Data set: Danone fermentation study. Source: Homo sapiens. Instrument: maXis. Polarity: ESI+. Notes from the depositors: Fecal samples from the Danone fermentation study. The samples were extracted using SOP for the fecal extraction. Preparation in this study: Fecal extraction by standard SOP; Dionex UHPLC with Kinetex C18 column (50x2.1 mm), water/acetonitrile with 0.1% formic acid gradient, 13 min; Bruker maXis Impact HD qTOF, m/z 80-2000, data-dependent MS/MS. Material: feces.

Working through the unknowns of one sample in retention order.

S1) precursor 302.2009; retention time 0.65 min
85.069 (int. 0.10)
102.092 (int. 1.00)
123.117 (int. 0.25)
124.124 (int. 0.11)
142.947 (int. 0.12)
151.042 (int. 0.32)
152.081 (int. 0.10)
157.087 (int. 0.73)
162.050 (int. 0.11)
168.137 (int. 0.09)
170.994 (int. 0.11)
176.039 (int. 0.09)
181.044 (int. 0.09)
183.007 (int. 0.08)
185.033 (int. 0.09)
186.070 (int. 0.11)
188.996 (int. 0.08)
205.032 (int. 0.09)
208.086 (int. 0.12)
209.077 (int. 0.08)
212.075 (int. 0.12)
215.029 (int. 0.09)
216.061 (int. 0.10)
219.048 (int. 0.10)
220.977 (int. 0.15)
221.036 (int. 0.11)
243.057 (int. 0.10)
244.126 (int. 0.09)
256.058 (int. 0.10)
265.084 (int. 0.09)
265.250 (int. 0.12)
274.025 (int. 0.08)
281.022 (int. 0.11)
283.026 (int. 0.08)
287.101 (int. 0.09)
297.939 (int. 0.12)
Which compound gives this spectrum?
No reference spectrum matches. No formula scored well. By mass alone: 123.117 C9H15+, 102.092 C5H12NO+.

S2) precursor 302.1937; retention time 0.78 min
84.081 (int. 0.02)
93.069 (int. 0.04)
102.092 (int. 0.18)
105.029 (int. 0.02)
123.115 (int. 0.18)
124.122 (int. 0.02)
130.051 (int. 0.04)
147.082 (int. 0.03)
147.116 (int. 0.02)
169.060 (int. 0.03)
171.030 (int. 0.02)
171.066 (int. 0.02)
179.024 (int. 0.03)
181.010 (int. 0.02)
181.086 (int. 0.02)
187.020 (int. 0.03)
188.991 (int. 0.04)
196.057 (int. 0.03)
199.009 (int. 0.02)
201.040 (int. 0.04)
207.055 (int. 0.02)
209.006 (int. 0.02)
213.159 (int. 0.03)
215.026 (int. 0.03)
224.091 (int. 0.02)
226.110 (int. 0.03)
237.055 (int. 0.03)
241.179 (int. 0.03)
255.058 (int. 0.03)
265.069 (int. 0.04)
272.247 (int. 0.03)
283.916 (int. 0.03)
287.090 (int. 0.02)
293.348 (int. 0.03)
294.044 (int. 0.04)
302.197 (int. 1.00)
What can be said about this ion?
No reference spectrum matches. No formula scored well. By mass alone: 147.116 C11H15+, 102.092 C5H12NO+, 93.069 C7H9+, 84.081 C5H10N+.

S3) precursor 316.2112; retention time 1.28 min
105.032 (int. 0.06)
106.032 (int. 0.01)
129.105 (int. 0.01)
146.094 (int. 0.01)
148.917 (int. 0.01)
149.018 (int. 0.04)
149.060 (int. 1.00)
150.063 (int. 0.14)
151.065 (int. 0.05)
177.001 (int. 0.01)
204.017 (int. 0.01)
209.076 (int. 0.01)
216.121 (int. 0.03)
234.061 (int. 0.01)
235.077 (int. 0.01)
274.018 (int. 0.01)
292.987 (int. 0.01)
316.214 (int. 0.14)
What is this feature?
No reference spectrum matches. Candidate ion formulas, none certain: C16H30NO5+ 0.09.

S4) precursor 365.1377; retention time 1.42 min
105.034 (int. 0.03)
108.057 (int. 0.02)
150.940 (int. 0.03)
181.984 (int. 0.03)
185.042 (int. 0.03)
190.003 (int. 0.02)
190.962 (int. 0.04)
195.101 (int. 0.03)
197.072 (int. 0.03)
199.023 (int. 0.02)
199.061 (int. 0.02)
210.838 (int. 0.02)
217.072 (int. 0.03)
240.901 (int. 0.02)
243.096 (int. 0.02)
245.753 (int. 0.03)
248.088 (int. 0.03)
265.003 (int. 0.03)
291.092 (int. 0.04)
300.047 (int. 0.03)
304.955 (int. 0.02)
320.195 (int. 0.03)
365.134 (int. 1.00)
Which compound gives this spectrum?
Ion formula probably C20H22NaO5+. This ion alone may not settle the call.

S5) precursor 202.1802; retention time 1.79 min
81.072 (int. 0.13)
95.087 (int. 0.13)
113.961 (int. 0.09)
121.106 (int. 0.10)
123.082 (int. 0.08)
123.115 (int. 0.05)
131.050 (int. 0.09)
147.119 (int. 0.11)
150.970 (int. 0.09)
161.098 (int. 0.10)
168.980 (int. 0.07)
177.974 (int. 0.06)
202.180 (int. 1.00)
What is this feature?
Ion formula probably C11H24NO2+.

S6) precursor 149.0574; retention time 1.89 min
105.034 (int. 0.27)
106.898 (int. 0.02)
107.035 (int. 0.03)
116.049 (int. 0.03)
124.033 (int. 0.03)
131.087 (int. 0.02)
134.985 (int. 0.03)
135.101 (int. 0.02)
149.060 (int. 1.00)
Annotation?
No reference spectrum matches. No formula scored well.

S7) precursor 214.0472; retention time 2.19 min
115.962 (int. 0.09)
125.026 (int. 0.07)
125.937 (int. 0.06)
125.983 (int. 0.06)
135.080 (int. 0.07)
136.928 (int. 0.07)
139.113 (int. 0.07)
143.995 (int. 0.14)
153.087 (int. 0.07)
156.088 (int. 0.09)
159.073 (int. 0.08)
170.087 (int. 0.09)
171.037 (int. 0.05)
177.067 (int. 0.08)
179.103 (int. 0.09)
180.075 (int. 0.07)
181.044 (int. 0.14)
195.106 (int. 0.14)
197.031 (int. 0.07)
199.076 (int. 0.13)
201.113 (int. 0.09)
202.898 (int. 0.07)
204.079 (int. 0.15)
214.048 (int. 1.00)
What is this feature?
The ion is C10H9NNaO3+. This ion alone may not settle the call.

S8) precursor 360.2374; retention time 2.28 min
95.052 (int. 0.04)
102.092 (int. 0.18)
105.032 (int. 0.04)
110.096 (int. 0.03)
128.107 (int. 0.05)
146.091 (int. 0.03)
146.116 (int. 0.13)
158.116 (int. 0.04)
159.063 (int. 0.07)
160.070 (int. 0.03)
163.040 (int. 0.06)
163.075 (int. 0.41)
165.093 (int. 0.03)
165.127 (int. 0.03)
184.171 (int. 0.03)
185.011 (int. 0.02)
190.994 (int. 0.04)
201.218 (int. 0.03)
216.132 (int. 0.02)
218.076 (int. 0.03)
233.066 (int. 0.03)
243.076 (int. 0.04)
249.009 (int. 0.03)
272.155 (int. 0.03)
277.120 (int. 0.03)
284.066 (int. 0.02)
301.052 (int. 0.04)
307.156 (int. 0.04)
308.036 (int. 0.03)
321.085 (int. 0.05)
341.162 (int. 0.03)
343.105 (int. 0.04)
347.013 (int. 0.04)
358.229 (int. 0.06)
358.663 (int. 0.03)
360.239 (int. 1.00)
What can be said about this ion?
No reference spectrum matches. No formula scored well. By mass alone: 128.107 C7H14NO+, 110.096 C7H12N+.

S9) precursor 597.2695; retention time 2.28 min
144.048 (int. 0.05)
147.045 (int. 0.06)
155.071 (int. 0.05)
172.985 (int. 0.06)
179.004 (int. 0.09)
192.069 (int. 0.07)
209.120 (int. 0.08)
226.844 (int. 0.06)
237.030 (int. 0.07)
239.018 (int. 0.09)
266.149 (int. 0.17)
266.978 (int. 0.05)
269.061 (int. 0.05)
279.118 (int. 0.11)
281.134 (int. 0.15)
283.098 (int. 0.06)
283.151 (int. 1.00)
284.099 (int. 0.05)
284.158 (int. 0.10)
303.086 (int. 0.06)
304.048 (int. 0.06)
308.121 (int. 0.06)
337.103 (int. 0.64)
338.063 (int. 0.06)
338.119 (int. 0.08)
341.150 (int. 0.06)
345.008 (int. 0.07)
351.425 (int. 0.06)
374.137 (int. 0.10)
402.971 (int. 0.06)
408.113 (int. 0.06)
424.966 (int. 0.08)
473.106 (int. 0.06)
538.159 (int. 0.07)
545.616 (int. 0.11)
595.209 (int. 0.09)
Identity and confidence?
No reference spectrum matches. Candidate ion formulas, none certain: C27H42N4O9P+ 0.16. By mass alone: 155.071 C8H11O3+.

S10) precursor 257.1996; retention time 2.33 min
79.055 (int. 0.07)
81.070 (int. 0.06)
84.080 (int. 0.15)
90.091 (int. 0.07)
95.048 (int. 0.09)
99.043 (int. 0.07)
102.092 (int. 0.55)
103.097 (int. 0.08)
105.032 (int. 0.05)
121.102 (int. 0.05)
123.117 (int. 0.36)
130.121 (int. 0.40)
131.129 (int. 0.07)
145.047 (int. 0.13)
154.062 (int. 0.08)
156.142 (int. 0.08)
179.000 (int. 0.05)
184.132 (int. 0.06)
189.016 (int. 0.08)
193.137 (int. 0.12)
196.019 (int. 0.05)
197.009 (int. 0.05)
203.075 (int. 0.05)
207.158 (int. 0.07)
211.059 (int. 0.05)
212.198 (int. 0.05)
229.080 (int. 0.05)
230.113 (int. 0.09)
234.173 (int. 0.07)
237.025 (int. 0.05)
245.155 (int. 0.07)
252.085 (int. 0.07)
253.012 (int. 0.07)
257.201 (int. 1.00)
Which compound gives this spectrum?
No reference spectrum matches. No formula scored well. By mass alone: 123.117 C9H15+, 102.092 C5H12NO+, 81.070 C6H9+, 79.055 C6H7+.

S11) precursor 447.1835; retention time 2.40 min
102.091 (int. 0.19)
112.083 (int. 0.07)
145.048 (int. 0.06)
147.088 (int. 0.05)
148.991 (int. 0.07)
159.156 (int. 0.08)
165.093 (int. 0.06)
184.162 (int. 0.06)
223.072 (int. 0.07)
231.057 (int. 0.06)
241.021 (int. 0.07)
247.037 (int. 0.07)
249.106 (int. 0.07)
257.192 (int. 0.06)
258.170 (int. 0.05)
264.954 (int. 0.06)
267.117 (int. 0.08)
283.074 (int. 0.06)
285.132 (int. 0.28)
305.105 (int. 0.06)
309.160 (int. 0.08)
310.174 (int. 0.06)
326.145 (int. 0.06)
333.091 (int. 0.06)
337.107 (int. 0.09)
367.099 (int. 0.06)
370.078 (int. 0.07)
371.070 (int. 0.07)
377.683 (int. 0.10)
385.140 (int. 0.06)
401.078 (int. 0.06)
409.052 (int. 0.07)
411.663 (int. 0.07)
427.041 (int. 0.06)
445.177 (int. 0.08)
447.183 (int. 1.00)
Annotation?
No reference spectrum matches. No formula scored well. Losses from the precursor: C6H10O5 to 285.132. By mass alone: 102.091 C5H12NO+.

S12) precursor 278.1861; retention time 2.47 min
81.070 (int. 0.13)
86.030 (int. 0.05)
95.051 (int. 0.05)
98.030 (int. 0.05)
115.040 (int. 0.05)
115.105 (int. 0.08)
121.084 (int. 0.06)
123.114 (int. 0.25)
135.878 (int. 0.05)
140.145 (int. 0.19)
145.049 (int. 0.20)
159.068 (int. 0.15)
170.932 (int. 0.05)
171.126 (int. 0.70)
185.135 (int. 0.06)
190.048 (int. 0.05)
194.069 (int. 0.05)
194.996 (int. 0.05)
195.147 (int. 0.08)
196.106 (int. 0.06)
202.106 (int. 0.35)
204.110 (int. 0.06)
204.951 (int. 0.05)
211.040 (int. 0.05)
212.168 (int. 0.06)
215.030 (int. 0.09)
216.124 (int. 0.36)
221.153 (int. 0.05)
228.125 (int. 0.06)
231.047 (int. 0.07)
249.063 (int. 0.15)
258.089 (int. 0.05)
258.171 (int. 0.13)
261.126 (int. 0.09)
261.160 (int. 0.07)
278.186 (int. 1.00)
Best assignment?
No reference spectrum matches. No formula scored well. Losses from the precursor: NH3 to 261.160. By mass alone: 81.070 C6H9+.

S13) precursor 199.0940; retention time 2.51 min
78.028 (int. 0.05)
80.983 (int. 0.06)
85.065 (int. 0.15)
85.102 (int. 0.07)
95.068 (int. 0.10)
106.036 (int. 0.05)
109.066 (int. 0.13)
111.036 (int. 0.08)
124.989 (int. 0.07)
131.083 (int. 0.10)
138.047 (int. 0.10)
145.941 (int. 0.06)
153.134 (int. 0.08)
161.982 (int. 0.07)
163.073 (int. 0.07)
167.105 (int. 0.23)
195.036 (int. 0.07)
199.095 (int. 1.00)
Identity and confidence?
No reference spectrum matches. No formula scored well. Losses from the precursor: 2 H2O to 163.073. By mass alone: 85.102 C6H13+.

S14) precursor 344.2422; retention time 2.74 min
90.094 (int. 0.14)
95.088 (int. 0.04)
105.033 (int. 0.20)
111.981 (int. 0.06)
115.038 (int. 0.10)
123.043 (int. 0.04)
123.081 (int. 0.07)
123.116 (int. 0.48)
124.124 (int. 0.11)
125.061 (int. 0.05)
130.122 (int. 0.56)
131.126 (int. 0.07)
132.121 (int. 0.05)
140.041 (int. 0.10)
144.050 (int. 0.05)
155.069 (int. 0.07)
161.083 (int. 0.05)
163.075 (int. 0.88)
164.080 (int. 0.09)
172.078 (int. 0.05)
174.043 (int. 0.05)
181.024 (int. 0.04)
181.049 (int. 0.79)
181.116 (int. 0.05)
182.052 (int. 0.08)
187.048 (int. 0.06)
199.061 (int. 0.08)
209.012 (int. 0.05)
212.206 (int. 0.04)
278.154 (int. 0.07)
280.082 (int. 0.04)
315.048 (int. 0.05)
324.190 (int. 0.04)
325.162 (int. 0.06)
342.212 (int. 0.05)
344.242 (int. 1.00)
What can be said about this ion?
Ion formula probably C18H34NO5+. The call may need more than this one scan.
Annotated peaks: m/z 105.033 C7H5O+; m/z 115.038 C5H7O3+; m/z 123.043 C7H7O2+; m/z 123.081 C8H11O+; m/z 123.116 C9H15+; m/z 155.069 C8H11O3+ (C10H23NO2 lost); m/z 163.075 C10H11O2+ (C8H23NO3 lost); m/z 181.049 C9H9O4+ (C9H25NO lost); m/z 344.242 C18H34NO5+ (precursor)

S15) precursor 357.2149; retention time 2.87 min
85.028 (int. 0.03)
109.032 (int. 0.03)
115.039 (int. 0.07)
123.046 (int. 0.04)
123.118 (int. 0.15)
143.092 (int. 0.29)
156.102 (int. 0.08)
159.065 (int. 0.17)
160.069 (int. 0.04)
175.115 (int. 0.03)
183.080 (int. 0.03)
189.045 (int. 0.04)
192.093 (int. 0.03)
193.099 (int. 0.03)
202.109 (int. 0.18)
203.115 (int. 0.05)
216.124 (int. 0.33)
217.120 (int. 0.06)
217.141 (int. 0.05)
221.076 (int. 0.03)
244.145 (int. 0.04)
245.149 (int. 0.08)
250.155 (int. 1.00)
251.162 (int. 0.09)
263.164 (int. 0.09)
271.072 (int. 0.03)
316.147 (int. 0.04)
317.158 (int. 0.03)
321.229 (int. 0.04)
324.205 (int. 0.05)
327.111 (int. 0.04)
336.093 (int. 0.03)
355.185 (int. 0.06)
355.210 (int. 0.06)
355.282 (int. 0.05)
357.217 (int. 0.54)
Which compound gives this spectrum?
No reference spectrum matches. No formula scored well. By mass alone: 156.102 C8H14NO2+, 143.092 C5H11N4O+, 115.039 C5H7O3+.

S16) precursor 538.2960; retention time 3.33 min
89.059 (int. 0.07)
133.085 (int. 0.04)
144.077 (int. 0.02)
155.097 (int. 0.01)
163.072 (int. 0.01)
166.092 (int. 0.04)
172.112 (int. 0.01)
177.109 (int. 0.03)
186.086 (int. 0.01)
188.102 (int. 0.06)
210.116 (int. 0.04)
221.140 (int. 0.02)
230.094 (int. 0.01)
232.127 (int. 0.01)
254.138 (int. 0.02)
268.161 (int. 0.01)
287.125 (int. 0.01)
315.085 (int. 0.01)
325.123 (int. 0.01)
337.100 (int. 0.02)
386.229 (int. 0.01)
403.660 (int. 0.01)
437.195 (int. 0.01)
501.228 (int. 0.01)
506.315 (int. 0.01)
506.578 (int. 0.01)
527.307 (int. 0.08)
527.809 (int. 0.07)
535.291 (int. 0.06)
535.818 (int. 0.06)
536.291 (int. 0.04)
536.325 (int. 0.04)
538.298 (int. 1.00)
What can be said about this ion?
Ion formula probably C26H45NNaO9+. This ion alone may not settle the call.
